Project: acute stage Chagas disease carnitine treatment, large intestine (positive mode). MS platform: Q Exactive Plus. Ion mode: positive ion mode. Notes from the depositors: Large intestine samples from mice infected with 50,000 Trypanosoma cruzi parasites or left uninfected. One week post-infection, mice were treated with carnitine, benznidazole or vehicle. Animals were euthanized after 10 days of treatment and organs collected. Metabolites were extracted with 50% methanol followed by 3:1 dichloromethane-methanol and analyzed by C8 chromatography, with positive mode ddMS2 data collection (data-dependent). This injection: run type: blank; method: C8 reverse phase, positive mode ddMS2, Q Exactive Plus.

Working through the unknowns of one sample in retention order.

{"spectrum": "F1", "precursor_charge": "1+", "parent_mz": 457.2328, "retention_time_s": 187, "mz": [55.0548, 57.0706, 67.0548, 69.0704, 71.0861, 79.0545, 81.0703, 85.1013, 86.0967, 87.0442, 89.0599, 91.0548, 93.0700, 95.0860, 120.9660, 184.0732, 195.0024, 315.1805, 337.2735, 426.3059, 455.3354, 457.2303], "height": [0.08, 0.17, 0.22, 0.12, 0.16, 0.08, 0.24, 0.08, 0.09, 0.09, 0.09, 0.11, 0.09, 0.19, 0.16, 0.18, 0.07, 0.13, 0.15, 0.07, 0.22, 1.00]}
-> By mass alone: 95.0860 C7H11+, 93.0700 C7H9+, 91.0548 C7H7+, 89.0599 C4H9O2+, 87.0442 C4H7O2+, 86.0967 C5H12N+, 85.1013 C6H13+, 81.0703 C6H9+, 79.0545 C6H7+, 71.0861 C5H11+, 69.0704 C5H9+, 67.0548 C5H7+, 57.0706 C4H9+, 55.0548 C4H7+.

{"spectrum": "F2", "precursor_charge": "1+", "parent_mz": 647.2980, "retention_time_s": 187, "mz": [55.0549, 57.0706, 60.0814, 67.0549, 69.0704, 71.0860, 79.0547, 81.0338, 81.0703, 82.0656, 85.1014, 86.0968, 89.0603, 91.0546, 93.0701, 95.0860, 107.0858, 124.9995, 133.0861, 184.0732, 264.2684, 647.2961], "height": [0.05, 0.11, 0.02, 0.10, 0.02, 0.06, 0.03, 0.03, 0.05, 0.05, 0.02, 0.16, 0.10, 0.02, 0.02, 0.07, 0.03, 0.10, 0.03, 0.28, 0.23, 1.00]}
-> By mass alone: 133.0861 C6H13O3+, 107.0858 C8H11+, 95.0860 C7H11+, 93.0701 C7H9+, 91.0546 C7H7+, 89.0603 C4H9O2+, 86.0968 C5H12N+, 85.1014 C6H13+, 82.0656 C5H8N+, 81.0703 C6H9+, 81.0338 C5H5O+, 79.0547 C6H7+, 71.0860 C5H11+, 69.0704 C5H9+, 67.0549 C5H7+, 60.0814 C3H10N+, 57.0706 C4H9+, 55.0549 C4H7+.

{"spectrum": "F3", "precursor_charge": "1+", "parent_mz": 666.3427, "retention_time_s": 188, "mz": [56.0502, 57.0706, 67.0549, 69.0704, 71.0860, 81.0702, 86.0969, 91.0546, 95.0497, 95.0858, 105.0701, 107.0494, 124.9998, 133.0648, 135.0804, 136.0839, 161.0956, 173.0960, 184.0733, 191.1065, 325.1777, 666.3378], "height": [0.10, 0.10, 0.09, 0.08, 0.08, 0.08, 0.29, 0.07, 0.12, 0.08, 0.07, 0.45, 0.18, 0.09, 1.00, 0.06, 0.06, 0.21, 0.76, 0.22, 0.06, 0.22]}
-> By mass alone: 135.0804 C9H11O+, 107.0494 C7H7O+, 105.0701 C8H9+, 95.0858 C7H11+, 95.0497 C6H7O+, 91.0546 C7H7+, 86.0969 C5H12N+, 81.0702 C6H9+, 71.0860 C5H11+, 69.0704 C5H9+, 67.0549 C5H7+, 57.0706 C4H9+, 56.0502 C3H6N+.

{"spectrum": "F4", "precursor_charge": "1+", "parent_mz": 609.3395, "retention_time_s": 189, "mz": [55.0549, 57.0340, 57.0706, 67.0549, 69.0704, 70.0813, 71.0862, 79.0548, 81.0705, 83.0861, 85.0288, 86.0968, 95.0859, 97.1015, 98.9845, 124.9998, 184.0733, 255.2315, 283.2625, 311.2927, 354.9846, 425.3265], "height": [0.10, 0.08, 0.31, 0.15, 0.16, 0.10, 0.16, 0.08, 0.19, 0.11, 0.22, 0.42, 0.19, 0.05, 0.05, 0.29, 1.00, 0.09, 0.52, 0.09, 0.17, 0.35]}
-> By mass alone: 97.1015 C7H13+, 95.0859 C7H11+, 86.0968 C5H12N+, 85.0288 C4H5O2+, 83.0861 C6H11+, 81.0705 C6H9+, 79.0548 C6H7+, 71.0862 C5H11+, 69.0704 C5H9+, 67.0549 C5H7+, 57.0706 C4H9+, 57.0340 C3H5O+, 55.0549 C4H7+.

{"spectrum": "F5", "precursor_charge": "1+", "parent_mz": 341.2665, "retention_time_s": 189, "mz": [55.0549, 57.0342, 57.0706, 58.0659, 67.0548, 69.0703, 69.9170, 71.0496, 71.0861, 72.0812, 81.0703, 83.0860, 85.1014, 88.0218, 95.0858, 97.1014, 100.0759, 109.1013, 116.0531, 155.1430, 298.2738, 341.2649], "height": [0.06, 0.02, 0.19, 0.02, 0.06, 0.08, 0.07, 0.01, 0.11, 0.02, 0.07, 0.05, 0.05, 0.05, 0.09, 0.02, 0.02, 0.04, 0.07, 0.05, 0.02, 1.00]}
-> By mass alone: 109.1013 C8H13+, 100.0759 C5H10NO+, 97.1014 C7H13+, 95.0858 C7H11+, 85.1014 C6H13+, 83.0860 C6H11+, 81.0703 C6H9+, 72.0812 C4H10N+, 71.0861 C5H11+, 71.0496 C4H7O+, 69.0703 C5H9+, 67.0548 C5H7+, 58.0659 C3H8N+, 57.0706 C4H9+, 57.0342 C3H5O+, 55.0549 C4H7+.

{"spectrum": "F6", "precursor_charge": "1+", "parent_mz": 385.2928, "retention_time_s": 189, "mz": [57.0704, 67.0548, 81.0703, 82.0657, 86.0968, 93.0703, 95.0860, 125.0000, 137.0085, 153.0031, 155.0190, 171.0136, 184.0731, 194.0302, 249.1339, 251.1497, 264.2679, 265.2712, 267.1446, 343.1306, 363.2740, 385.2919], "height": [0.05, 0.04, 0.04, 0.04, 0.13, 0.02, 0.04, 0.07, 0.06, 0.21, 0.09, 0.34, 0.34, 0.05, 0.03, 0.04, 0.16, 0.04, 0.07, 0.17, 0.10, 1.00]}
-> By mass alone: 95.0860 C7H11+, 93.0703 C7H9+, 86.0968 C5H12N+, 82.0657 C5H8N+, 81.0703 C6H9+, 67.0548 C5H7+, 57.0704 C4H9+.

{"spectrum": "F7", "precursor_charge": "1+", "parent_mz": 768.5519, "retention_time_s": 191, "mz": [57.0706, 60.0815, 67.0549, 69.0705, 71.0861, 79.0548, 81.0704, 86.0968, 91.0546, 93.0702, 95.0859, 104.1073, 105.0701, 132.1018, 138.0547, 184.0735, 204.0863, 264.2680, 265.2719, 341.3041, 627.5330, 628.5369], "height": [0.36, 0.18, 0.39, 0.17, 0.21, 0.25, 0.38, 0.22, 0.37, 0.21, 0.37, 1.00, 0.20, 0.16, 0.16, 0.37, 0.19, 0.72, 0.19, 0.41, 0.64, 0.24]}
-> Tentative composition C43H79NO8P+. Class: Glycerophospholipids.
Peak assignments: 57.0706: C4H9+ | 60.0815: C3H10N+ | 67.0549: C5H7+ | 69.0705: C5H9+ | 71.0861: C5H11+ | 79.0548: C6H7+ | 81.0704: C6H9+ | 86.0968: C5H12N+ | 91.0546: C7H7+ | 93.0702: C7H9+ | 95.0859: C7H11+ | 104.1073: C5H14NO+ | 105.0701: C8H9+ | 132.1018: C6H14NO2+ | 138.0547: C7H8NO2+ | 184.0735: C5H15NO4P+ | 204.0863: C8H14NO5+

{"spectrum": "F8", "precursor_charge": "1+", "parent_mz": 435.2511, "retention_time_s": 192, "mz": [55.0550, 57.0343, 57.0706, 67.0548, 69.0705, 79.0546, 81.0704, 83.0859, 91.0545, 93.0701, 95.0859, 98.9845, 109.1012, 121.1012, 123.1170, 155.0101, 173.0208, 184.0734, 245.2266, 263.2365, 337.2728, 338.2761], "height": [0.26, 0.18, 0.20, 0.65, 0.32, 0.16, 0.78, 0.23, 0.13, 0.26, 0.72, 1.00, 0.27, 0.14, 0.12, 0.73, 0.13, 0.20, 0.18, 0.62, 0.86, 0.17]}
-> Tentatively the lipid LPA 18:2 (C21H39O7P, [M+H]+).
Peak assignments: 55.0550: C4H7+ | 57.0343: C3H5O+ | 57.0706: C4H9+ | 67.0548: C5H7+ | 69.0705: C5H9+ | 79.0546: C6H7+ | 81.0704: C6H9+ | 83.0859: C6H11+ | 91.0545: C7H7+ | 93.0701: C7H9+ | 95.0859: C7H11+ | 98.9845: H4O4P+ | 109.1012: C8H13+ | 121.1012: C9H13+ | 123.1170: C9H15+ | 155.0101: C3H8O5P+ | 173.0208: C3H10O6P+ | 184.0734: C9H12O4+• | 245.2266: C18H29+ | 263.2365: C18H31O+

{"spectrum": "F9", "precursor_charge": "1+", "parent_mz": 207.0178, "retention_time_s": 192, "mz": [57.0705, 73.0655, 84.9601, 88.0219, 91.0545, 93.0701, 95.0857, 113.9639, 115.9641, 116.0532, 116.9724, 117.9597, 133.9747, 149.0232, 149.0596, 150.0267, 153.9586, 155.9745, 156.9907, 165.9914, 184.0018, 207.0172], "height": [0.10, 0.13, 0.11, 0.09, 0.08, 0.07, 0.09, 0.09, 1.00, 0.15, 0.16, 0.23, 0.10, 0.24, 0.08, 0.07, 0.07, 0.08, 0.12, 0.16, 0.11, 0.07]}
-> Unassigned.

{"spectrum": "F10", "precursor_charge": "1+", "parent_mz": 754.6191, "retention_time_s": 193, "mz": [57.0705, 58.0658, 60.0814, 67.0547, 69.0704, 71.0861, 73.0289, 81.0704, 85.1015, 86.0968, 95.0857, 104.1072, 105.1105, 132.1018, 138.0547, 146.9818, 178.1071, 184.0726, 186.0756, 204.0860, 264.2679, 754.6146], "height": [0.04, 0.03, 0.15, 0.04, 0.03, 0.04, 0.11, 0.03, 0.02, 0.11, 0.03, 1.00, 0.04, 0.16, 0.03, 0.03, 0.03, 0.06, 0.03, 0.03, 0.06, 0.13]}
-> Tentative composition C44H84NO8+.
Peak assignments: 57.0705: C4H9+ | 60.0814: C3H10N+ | 73.0289: C3H5O2+ | 86.0968: C5H12N+ | 104.1072: C5H14NO+ | 132.1018: C6H14NO2+ | 754.6146: C44H84NO8+ precursor

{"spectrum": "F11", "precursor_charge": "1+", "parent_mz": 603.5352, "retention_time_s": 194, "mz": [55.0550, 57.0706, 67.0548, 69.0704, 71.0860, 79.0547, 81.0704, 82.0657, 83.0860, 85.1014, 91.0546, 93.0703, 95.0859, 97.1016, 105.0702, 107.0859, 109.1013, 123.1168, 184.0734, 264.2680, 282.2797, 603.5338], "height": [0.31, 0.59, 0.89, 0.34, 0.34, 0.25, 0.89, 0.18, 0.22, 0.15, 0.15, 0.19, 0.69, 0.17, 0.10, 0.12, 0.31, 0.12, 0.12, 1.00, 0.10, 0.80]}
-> The ion is C39H71O4+.
Peak assignments: 55.0550: C4H7+ | 57.0706: C4H9+ | 67.0548: C5H7+ | 69.0704: C5H9+ | 71.0860: C5H11+ | 79.0547: C6H7+ | 81.0704: C6H9+ | 83.0860: C6H11+ | 85.1014: C6H13+ | 91.0546: C7H7+ | 93.0703: C7H9+ | 95.0859: C7H11+ | 97.1016: C7H13+ | 105.0702: C8H9+ | 107.0859: C8H11+ | 109.1013: C8H13+ | 123.1168: C9H15+ | 184.0734: C9H12O4+• | 603.5338: C39H71O4+ precursor

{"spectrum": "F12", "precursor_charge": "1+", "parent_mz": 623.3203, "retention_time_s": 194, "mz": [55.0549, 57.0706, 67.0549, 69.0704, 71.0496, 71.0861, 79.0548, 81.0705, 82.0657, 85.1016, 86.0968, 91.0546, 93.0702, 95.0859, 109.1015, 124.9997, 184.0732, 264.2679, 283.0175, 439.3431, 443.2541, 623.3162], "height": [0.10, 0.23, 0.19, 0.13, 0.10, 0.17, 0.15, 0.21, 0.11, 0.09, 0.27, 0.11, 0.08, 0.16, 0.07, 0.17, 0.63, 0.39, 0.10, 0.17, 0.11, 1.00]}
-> By mass alone: 109.1015 C8H13+, 95.0859 C7H11+, 93.0702 C7H9+, 91.0546 C7H7+, 86.0968 C5H12N+, 85.1016 C6H13+, 82.0657 C5H8N+, 81.0705 C6H9+, 79.0548 C6H7+, 71.0861 C5H11+, 71.0496 C4H7O+, 69.0704 C5H9+, 67.0549 C5H7+, 57.0706 C4H9+, 55.0549 C4H7+.

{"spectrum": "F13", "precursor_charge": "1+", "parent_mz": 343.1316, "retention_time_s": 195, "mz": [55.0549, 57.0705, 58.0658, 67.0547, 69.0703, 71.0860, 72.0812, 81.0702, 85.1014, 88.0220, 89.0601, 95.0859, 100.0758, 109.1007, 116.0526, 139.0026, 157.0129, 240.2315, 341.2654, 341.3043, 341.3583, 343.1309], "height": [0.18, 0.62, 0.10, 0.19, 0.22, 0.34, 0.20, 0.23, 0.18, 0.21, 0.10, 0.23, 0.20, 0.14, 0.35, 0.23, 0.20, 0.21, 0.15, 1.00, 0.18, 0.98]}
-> By mass alone: 100.0758 C5H10NO+, 95.0859 C7H11+, 89.0601 C4H9O2+, 85.1014 C6H13+, 81.0702 C6H9+, 72.0812 C4H10N+, 71.0860 C5H11+, 69.0703 C5H9+, 67.0547 C5H7+, 58.0658 C3H8N+, 57.0705 C4H9+, 55.0549 C4H7+.

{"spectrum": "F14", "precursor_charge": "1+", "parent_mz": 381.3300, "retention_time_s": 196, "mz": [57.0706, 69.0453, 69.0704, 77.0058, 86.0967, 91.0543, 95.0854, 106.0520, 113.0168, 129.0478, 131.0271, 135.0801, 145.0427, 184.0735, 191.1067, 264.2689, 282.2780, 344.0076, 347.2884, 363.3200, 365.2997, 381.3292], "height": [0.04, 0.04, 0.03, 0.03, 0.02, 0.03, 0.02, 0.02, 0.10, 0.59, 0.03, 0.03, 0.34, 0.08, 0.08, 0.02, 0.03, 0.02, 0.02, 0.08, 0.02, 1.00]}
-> Precursor loses H2O to 363.3200. By mass alone: 91.0543 C7H7+, 69.0704 C5H9+, 69.0453 C3H5N2+, 57.0706 C4H9+.

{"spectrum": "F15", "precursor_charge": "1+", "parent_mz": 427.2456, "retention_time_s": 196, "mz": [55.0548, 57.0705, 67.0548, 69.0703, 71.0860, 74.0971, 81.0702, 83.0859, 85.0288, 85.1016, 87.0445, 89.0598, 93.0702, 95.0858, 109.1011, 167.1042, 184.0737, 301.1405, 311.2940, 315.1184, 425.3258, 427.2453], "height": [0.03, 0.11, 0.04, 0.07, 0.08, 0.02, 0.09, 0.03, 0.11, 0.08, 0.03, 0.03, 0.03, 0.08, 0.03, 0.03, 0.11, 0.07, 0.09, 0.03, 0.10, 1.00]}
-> By mass alone: 109.1011 C8H13+, 95.0858 C7H11+, 93.0702 C7H9+, 89.0598 C4H9O2+, 87.0445 C4H7O2+, 85.1016 C6H13+, 85.0288 C4H5O2+, 83.0859 C6H11+, 81.0702 C6H9+, 74.0971 C4H12N+, 71.0860 C5H11+, 69.0703 C5H9+, 67.0548 C5H7+, 57.0705 C4H9+, 55.0548 C4H7+.

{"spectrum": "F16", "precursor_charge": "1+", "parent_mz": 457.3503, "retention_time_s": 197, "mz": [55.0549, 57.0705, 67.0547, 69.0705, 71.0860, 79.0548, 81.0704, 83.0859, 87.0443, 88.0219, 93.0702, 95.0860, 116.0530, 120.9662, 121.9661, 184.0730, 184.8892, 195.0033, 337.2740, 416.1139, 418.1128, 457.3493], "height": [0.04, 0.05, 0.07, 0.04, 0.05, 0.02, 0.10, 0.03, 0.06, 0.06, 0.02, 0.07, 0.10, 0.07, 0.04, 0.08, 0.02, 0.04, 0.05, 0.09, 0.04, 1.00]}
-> By mass alone: 95.0860 C7H11+, 93.0702 C7H9+, 87.0443 C4H7O2+, 83.0859 C6H11+, 81.0704 C6H9+, 79.0548 C6H7+, 71.0860 C5H11+, 69.0705 C5H9+, 67.0547 C5H7+, 57.0705 C4H9+, 55.0549 C4H7+.

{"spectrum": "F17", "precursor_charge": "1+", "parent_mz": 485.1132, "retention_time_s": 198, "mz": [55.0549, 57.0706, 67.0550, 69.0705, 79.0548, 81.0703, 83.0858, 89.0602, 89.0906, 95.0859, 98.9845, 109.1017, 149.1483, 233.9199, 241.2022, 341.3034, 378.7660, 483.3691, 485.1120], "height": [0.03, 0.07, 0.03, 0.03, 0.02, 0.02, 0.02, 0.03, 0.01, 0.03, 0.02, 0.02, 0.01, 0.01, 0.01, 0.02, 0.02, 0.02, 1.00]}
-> Tentative composition C24H27ClKO6+.
Structure candidates for C24H27ClO6 [M+K]+, most likely first: Enavogliflozin, OCC1OC(c2cc(Cc3ccc(C4CC4)cc3)c(Cl)c3c2CCO3)C(O)C(O)C1O 0.19 | not listed 0.81
Peak assignments: 55.0549: C4H7+ | 57.0706: C4H9+ | 67.0550: C5H7+ | 69.0705: C5H9+ | 79.0548: C6H7+ | 81.0703: C6H9+ | 83.0858: C6H11+ | 95.0859: C7H11+ | 109.1017: C8H13+ | 485.1120: C24H27ClKO6+ precursor

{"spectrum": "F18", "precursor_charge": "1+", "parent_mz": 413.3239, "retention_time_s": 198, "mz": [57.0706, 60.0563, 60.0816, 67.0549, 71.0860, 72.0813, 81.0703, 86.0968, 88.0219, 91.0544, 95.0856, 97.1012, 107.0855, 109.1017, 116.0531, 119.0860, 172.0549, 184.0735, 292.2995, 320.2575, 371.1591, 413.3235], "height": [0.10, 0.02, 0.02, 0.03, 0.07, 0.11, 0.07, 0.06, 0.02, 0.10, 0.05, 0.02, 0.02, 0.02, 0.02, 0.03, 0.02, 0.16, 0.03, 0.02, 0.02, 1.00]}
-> By mass alone: 119.0860 C9H11+, 109.1017 C8H13+, 107.0855 C8H11+, 97.1012 C7H13+, 95.0856 C7H11+, 91.0544 C7H7+, 86.0968 C5H12N+, 81.0703 C6H9+, 72.0813 C4H10N+, 71.0860 C5H11+, 67.0549 C5H7+, 60.0816 C3H10N+, 57.0706 C4H9+.

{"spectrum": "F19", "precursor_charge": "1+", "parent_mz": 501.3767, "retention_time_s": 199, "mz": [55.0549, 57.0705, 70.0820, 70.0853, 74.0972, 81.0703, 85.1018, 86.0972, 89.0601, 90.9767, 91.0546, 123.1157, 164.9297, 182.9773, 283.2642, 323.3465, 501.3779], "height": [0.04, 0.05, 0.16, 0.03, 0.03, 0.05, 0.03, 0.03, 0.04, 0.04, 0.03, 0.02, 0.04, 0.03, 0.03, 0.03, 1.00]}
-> By mass alone: 91.0546 C7H7+, 89.0601 C4H9O2+, 86.0972 C5H12N+, 85.1018 C6H13+, 81.0703 C6H9+, 74.0972 C4H12N+, 57.0705 C4H9+, 55.0549 C4H7+.

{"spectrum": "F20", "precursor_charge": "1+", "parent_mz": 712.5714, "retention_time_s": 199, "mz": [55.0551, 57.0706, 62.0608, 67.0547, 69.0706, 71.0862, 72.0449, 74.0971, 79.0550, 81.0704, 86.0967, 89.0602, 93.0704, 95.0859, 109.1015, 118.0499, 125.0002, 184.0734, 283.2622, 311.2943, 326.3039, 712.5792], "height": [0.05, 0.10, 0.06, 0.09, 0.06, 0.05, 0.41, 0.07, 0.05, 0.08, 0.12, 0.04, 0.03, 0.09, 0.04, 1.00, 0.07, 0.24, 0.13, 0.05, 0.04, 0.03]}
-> By mass alone: 118.0499 C4H8NO3+, 95.0859 C7H11+, 86.0967 C5H12N+, 81.0704 C6H9+, 74.0971 C4H12N+, 72.0449 C3H6NO+, 71.0862 C5H11+, 69.0706 C5H9+, 67.0547 C5H7+, 62.0608 C2H8NO+, 57.0706 C4H9+.

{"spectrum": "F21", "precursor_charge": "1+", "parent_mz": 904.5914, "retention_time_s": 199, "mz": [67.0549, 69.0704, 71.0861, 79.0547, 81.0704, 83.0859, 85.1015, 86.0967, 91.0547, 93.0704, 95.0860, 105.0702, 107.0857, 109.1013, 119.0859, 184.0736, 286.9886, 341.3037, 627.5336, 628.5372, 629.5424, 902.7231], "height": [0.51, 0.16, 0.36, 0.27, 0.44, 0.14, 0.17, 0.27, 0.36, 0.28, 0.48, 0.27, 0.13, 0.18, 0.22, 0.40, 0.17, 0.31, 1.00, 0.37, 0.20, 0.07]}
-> Tentative composition C47H87NO13P+.
Peak assignments: 67.0549: C5H7+ | 69.0704: C5H9+ | 71.0861: C5H11+ | 79.0547: C6H7+ | 81.0704: C6H9+ | 83.0859: C6H11+ | 85.1015: C6H13+ | 91.0547: C7H7+ | 93.0704: C7H9+ | 95.0860: C7H11+ | 105.0702: C8H9+ | 107.0857: C8H11+ | 109.1013: C8H13+ | 119.0859: C9H11+ | 184.0736: C5H15NO4P+ | 627.5336: C41H71O4+

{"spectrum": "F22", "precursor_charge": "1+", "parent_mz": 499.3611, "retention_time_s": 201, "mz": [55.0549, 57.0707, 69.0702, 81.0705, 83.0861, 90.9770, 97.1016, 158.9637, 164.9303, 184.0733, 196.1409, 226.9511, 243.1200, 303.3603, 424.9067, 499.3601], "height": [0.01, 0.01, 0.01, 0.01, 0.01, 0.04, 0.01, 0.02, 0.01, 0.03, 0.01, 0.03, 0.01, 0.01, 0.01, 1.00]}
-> By mass alone: 97.1016 C7H13+, 83.0861 C6H11+, 81.0705 C6H9+, 69.0702 C5H9+, 57.0707 C4H9+, 55.0549 C4H7+.
